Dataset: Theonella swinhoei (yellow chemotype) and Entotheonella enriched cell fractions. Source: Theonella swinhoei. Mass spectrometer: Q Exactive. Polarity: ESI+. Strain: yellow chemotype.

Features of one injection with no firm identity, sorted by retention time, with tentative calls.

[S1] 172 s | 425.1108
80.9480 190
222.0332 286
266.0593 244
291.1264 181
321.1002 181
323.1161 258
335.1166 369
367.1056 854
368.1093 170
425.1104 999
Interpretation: Likely iron adduct ion: FeC18H27NO7+. Estimated probability 0.54.

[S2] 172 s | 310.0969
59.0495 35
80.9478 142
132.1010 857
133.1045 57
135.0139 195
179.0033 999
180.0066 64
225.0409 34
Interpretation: Ranked ion formulas (unconfirmed): C18H17NO2P+, score 0.82. If right, neutral C18H16NO2P, [M+H]+.

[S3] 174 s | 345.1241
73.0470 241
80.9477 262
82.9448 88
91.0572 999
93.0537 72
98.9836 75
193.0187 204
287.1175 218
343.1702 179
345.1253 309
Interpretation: Ion formula probably C12H22N2NaO8+. This ion alone may not settle the call. Some main peaks are unassigned, so the spectrum may be mixed.

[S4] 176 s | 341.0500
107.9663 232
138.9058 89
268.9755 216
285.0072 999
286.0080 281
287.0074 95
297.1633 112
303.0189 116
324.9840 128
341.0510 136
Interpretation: Reads as siloxane background ion. Estimated probability 0.95.

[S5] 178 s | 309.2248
57.0338 112 C3H5O+
59.0495 999 C3H7O+
80.9479 214
82.9448 95
87.0439 87 C4H7O2+
92.0444 107
98.9837 76
101.0594 136 C5H9O2+
117.0905 40 C6H13O2+
239.0934 148
Interpretation: Ion C15H33O6+, likely [M+H]+ of C15H32O6; structure open. Likely class: Organooxygen compounds. Estimated probability 0.86.
Structure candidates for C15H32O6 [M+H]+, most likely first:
30% PPG (5), CC(O)COC(C)COC(C)COC(C)COC(C)CO
5% CC(O)COCC(C)OC(C)COCC(C)OC(C)CO
3% CC(O)COC(C)COCC(C)OCC(C)OCC(C)O
62% none of these

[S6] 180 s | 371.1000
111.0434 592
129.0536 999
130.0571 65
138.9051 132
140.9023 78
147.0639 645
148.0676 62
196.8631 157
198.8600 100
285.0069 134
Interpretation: Likely magnesium adduct ion: MgC11H23O12+. Estimated probability 0.54.

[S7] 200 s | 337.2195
57.0701 41 C4H9+
59.0495 999 C3H7O+
71.0610 37
76.0119 39
87.0439 936 C4H7O2+
92.0360 80
101.0595 342 C5H9O2+
115.0746 65 C6H11O2+
117.0904 84 C6H13O2+
196.0798 48
Interpretation: Ion C16H33O7+, likely [M+H]+ of C16H32O7; structure open. Estimated probability 0.86.

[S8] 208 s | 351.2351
57.0704 41 C4H9+
59.0495 190 C3H7O+
71.0860 43 C5H11+
87.0439 124 C4H7O2+
91.0572 49
93.0364 49
101.0594 999 C5H9O2+
102.0627 50
115.0746 118 C6H11O2+
149.0220 78
Interpretation: Ion C17H35O7+, likely [M+H]+ of C17H34O7; structure open. Estimated probability 0.77.

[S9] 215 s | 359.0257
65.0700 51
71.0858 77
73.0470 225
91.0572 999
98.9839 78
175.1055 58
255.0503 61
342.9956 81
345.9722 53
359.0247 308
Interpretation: Low-mass fragments fit 71.0858 C5H11+. Ranked ion formulas (unconfirmed): C14H16ClN2O3S2+, score 0.36.

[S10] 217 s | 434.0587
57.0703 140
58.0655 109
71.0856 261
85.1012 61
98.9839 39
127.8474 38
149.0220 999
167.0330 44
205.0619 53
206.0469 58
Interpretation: Low-mass fragments fit 85.1012 C6H13+, 71.0856 C5H11+, 58.0655 C3H8N+, 57.0703 C4H9+.

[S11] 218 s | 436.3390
57.0702 184 C4H9+
58.0655 41
71.0857 181 C5H11+
85.1011 60 C6H13+
101.0595 43 C5H9O2+
117.0721 51
149.0221 999 C8H5O3+
150.0254 60
167.0321 44 C8H7O4+
332.7418 31
Interpretation: Ion C26H46NO4+, likely [M+NH4]+ of C26H42O4; structure open. Likely class: Benzene and substituted derivatives. Estimated probability 0.89.
Structure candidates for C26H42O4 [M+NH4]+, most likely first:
11% Dinonyl phthalate, CCCCCCCCCOC(=O)c1ccccc1C(=O)OCCCCCCCCC
5% Octyl decyl phthalate, CCCCCCCCCCOC(=O)c1ccccc1C(=O)OCCCCCCCC
4% 1-O-heptyl 2-O-undecyl benzene-1,2-dicarboxylate, CCCCCCCCCCCOC(=O)c1ccccc1C(=O)OCCCCCCC
3% bis(2-ethylheptyl) benzene-1,2-dicarboxylate, CCCCCC(CC)COC(=O)c1ccccc1C(=O)OCC(CC)CCCCC
77% none of these

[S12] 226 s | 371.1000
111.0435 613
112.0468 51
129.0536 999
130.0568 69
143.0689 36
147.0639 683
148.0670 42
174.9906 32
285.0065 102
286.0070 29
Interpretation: Likely magnesium adduct ion: MgC11H23O12+. Estimated probability 0.54.

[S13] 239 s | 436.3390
57.0702 158 C4H9+
58.0657 37
71.0858 276 C5H11+
85.1012 32
92.0372 66
101.0594 65 C5H9O2+
117.0717 34
149.0222 999 C8H5O3+
150.0253 49
167.0319 60
Interpretation: Ion C26H46NO4+, likely [M+NH4]+ of C26H42O4; structure open. Likely class: Benzene and substituted derivatives. Estimated probability 0.89.
Structure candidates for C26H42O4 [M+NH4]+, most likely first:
11% Dinonyl phthalate, CCCCCCCCCOC(=O)c1ccccc1C(=O)OCCCCCCCCC
5% Octyl decyl phthalate, CCCCCCCCCCOC(=O)c1ccccc1C(=O)OCCCCCCCC
4% 1-O-heptyl 2-O-undecyl benzene-1,2-dicarboxylate, CCCCCCCCCCCOC(=O)c1ccccc1C(=O)OCCCCCCC
3% bis(2-ethylheptyl) benzene-1,2-dicarboxylate, CCCCCC(CC)COC(=O)c1ccccc1C(=O)OCC(CC)CCCCC
77% none of these

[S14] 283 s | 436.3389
57.0703 161 C4H9+
71.0857 228 C5H11+
85.1010 52 C6H13+
93.0366 57
95.0156 43
101.0594 46 C5H9O2+
149.0222 999 C8H5O3+
150.0251 130
167.0319 33
323.0584 29
Interpretation: Ion C26H46NO4+, likely [M+NH4]+ of C26H42O4; structure open. Likely class: Benzene and substituted derivatives. This scan alone may not settle the call. Estimated probability 0.90.

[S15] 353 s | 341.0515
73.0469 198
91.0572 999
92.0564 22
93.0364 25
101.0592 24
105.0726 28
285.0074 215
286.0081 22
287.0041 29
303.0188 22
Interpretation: Reads as siloxane background ion. This scan alone may not settle the call. Estimated probability 0.92.

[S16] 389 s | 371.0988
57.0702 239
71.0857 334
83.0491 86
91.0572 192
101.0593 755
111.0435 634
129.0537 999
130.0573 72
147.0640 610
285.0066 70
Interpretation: Likely magnesium adduct ion: MgC11H23O12+. Estimated probability 0.54.

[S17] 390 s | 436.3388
57.0702 213 C4H9+
71.0859 228 C5H11+
85.1010 63 C6H13+
92.0368 66
93.0364 53
101.0593 53 C5H9O2+
149.0222 999 C8H5O3+
150.0255 65
167.0318 53
386.0468 28
Interpretation: Ion C26H46NO4+, likely [M+NH4]+ of C26H42O4; structure open. Likely class: Benzene and substituted derivatives. Estimated probability 0.89.
Structure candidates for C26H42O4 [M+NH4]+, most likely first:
11% Dinonyl phthalate, CCCCCCCCCOC(=O)c1ccccc1C(=O)OCCCCCCCCC
5% Octyl decyl phthalate, CCCCCCCCCCOC(=O)c1ccccc1C(=O)OCCCCCCCC
4% 1-O-heptyl 2-O-undecyl benzene-1,2-dicarboxylate, CCCCCCCCCCCOC(=O)c1ccccc1C(=O)OCCCCCCC
3% bis(2-ethylheptyl) benzene-1,2-dicarboxylate, CCCCCC(CC)COC(=O)c1ccccc1C(=O)OCC(CC)CCCCC
77% none of these

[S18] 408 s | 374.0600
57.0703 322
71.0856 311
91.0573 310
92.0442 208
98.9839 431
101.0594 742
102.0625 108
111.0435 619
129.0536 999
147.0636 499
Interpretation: Low-mass fragments fit 111.0435 C6H7O2+, 101.0594 C5H9O2+, 71.0856 C5H11+, 57.0703 C4H9+.

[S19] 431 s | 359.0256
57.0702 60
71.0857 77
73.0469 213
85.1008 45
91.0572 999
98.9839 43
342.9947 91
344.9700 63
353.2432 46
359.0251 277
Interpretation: Low-mass fragments fit 71.0857 C5H11+, 57.0702 C4H9+. Ranked ion formulas (unconfirmed): C14H16ClN2O3S2+, score 0.23.

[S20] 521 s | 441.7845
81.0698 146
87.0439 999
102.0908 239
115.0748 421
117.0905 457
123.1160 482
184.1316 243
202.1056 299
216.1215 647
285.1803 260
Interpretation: Low-mass fragments fit 123.1160 C9H15+, 117.0905 C6H13O2+, 115.0748 C6H11O2+, 102.0908 C5H12NO+, 87.0439 C4H7O2+, 81.0698 C6H9+.

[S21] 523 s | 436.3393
57.0702 137 C4H9+
71.0857 210 C5H11+
85.1009 38
93.0365 43
95.0156 23
101.0592 57 C5H9O2+
117.0724 32
149.0221 999 C8H5O3+
150.0253 96
167.0323 58 C8H7O4+
Interpretation: Ion C26H46NO4+, likely [M+NH4]+ of C26H42O4; structure open. Likely class: Benzene and substituted derivatives. Estimated probability 0.90.
Structure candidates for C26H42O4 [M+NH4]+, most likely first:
11% Dinonyl phthalate, CCCCCCCCCOC(=O)c1ccccc1C(=O)OCCCCCCCCC
5% Octyl decyl phthalate, CCCCCCCCCCOC(=O)c1ccccc1C(=O)OCCCCCCCC
4% 1-O-heptyl 2-O-undecyl benzene-1,2-dicarboxylate, CCCCCCCCCCCOC(=O)c1ccccc1C(=O)OCCCCCCC
3% bis(2-ethylheptyl) benzene-1,2-dicarboxylate, CCCCCC(CC)COC(=O)c1ccccc1C(=O)OCC(CC)CCCCC
77% none of these

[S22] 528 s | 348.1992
98.9838 381
101.0592 210 C5H9O2+
104.0702 63 C4H10NO2+
113.0593 86 C6H9O2+
149.0222 271 C8H5O3+
176.0910 72 C7H14NO4+
256.1520 999 C13H22NO4+
257.1550 165
266.1363 53 C14H20NO4+
284.1471 601 C14H22NO5+
Interpretation: Ion formula probably C16H30NO7+. Estimated probability 0.69.

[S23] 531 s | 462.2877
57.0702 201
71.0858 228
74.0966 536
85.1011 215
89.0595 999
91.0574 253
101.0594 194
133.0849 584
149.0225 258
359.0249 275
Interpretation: Low-mass fragments fit 101.0594 C5H9O2+, 89.0595 C4H9O2+, 85.1011 C6H13+, 74.0966 C4H12N+, 71.0858 C5H11+, 57.0702 C4H9+.

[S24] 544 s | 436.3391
57.0703 138 C4H9+
71.0857 174 C5H11+
93.0362 38
101.0590 41 C5H9O2+
146.9685 26
149.0220 999 C8H5O3+
150.0252 113
155.0684 27
167.0321 31
300.3032 29
Interpretation: Ion C26H46NO4+, likely [M+NH4]+ of C26H42O4; structure open. Likely class: Benzene and substituted derivatives. Estimated probability 0.89.
Structure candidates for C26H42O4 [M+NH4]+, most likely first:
11% Dinonyl phthalate, CCCCCCCCCOC(=O)c1ccccc1C(=O)OCCCCCCCCC
5% Octyl decyl phthalate, CCCCCCCCCCOC(=O)c1ccccc1C(=O)OCCCCCCCC
4% 1-O-heptyl 2-O-undecyl benzene-1,2-dicarboxylate, CCCCCCCCCCCOC(=O)c1ccccc1C(=O)OCCCCCCC
3% bis(2-ethylheptyl) benzene-1,2-dicarboxylate, CCCCCC(CC)COC(=O)c1ccccc1C(=O)OCC(CC)CCCCC
77% none of these

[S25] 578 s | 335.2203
59.0495 393 C3H7O+
73.0286 153 C3H5O2+
80.0543 198
87.0440 474 C4H7O2+
89.0595 999
98.9837 119
101.0593 48 C5H9O2+
102.0670 191
115.0746 64 C6H11O2+
133.0851 407
Interpretation: Ion formula probably C20H31O4+. Estimated probability 0.79.
Structure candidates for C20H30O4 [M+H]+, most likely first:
18% Prostaglandin J2, CCCCCC(O)C=CC1C(=O)C=CC1CC=CCCCC(=O)O
82% none of these

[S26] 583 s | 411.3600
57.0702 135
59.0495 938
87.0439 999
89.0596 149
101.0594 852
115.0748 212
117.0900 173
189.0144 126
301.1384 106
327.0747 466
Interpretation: Low-mass fragments fit 115.0748 C6H11O2+, 101.0594 C5H9O2+, 89.0596 C4H9O2+, 87.0439 C4H7O2+, 59.0495 C3H7O+, 57.0702 C4H9+.

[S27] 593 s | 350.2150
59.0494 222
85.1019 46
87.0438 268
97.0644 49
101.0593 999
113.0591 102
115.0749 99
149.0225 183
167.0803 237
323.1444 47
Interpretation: Ranked ion formulas (unconfirmed): C16H32NO7+, score 0.71. If right, neutral C16H28O7, [M+NH4]+. Under C16H32NO7+: fragments: 149.0225 C8H5O3+, 115.0749 C6H11O2+, 113.0591 C6H9O2+, 101.0593 C5H9O2+, 97.0644 C6H9O+, 87.0438 C4H7O2+, 59.0494 C3H7O+.

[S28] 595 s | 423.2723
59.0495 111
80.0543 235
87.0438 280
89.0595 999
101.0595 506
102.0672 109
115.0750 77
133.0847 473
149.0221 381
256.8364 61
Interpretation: Ranked ion formulas (unconfirmed): C24H39O6+, score 0.51. If right, neutral C24H38O6, [M+H]+. Under C24H39O6+: fragments: 149.0221 C8H5O3+, 115.0750 C6H11O2+, 101.0595 C5H9O2+, 87.0438 C4H7O2+, 59.0495 C3H7O+.

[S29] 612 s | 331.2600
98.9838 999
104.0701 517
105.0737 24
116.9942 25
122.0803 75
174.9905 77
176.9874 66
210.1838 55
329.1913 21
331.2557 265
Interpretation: Low-mass fragments fit 122.0803 C4H12NO3+, 104.0701 C4H10NO2+.

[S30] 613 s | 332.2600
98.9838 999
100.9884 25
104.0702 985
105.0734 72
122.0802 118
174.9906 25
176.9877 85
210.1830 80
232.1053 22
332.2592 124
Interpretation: Low-mass fragments fit 122.0802 C4H12NO3+, 104.0702 C4H10NO2+.
